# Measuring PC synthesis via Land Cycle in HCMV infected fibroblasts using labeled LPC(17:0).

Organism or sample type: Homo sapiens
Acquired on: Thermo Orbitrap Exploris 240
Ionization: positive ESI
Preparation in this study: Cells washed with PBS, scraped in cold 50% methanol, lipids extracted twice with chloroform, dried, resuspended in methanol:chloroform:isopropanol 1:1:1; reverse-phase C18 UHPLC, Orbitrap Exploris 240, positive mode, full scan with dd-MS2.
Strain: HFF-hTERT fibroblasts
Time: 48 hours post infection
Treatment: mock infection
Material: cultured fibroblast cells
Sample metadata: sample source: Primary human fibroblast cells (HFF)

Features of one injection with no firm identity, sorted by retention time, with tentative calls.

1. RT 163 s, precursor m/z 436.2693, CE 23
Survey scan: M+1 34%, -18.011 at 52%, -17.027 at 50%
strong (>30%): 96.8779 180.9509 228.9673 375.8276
Ion formula probably C24H38NO6+. Another ion of the same compound would help confirm this. Much of the strong signal is not assigned to this ion.

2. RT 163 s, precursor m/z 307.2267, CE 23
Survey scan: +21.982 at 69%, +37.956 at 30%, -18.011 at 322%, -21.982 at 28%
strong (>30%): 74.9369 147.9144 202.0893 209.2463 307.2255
Ion formula probably C19H31O3+. Another ion of the same compound would help confirm this.

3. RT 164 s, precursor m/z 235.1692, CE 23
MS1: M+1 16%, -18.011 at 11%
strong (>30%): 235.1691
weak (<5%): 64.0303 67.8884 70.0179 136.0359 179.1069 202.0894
Likely formula C15H22O2 ([M+H]+, ion C15H23O2+).

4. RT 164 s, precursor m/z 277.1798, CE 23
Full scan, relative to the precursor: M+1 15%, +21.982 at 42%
strong (>30%): 277.1793 [C17H25O3+ (precursor)]
medium (5-30%): 235.1695 [C15H23O2+ (C2H2O lost)]
weak (<5%): 103.8823 111.0392 112.9618 210.1165 234.9999
Ion formula probably C17H25O3+.

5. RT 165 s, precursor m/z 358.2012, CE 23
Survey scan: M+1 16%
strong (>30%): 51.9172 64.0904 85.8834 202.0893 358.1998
Ion formula probably C21H28NO4+.

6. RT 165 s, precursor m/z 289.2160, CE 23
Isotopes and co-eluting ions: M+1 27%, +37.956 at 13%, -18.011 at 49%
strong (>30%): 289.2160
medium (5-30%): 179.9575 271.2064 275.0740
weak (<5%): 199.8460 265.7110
Ion formula C19H29O2+; adduct and structure open.

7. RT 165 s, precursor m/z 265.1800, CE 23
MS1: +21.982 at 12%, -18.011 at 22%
strong (>30%): 265.1791 [C16H25O3+ (precursor)]
medium (5-30%): 209.1178 [C12H17O3+ (C4H8 lost)]
weak (<5%): 69.9284 191.1431 [C13H19O+ (C3H6O2 lost)] 228.9617
Likely formula C16H24O3 ([M+H]+, ion C16H25O3+). This scan alone may not settle the call.
Ranked candidates for C16H24O3 [M+H]+: Methyl 3,5-di-tert-butyl-4-hydroxybenzoate, COC(=O)c1cc(C(C)(C)C)c(O)c(C(C)(C)C)c1 25%; something else 75%

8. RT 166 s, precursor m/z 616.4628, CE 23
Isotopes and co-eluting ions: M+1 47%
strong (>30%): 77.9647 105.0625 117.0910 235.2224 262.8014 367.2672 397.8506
Ion formula C30H66NO11+; adduct and structure open. This scan alone may not settle the call. Much of the strong signal is not assigned to this ion.

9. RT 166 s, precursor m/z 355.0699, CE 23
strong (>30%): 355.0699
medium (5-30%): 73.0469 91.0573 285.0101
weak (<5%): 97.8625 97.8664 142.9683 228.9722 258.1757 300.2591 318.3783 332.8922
Reads as siloxane background ion.

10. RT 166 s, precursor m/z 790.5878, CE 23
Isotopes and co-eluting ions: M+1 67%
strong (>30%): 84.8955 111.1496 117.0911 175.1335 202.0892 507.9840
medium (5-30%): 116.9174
Ion formula probably C39H84NO14+. This scan alone may not settle the call. Much of the strong signal is not assigned to this ion.

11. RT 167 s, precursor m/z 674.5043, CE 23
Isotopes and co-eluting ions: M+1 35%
strong (>30%): 117.0909 [C6H13O2+] 175.1326 [C9H19O3+] 202.0893
medium (5-30%): 80.9481 137.9172 140.9869 233.1741 [C12H25O4+] 271.7181 351.3506 618.6147
[M+NH4]+ of C33H68O12, probably PPG (11), CC(O)COC(C)COC(C)COC(C)COC(C)COC(C)COC(C)COC(C)COC(C)COC(C)COC(C)CO. This scan alone may not settle the call.
Ranked candidates for C33H68O12 [M+NH4]+: PPG (11), CC(O)COC(C)COC(C)COC(C)COC(C)COC(C)COC(C)COC(C)COC(C)COC(C)COC(C)CO 76%; something else 24%

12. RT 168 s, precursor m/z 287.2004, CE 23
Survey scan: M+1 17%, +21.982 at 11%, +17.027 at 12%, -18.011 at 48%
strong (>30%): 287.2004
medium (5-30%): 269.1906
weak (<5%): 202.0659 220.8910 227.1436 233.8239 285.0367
Likely formula C19H26O2 ([M+H]+, ion C19H27O2+).

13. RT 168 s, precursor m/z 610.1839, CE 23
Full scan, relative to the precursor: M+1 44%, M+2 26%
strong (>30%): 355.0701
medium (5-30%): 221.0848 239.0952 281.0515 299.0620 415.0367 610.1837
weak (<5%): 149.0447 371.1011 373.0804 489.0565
Reads as siloxane background ion.

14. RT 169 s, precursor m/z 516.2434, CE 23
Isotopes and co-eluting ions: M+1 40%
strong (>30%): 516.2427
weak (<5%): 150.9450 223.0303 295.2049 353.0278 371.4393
Ion formula probably C28H39ClN3O2S+.

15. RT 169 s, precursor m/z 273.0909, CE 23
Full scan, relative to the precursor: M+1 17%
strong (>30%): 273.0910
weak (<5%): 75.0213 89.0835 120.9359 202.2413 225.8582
Ion formula probably C19H13O2+. This scan alone may not settle the call.

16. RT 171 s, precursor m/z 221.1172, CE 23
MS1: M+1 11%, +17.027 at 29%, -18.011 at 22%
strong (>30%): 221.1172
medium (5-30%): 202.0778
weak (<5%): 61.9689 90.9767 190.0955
Ion formula probably C13H17O3+. This scan alone may not settle the call.
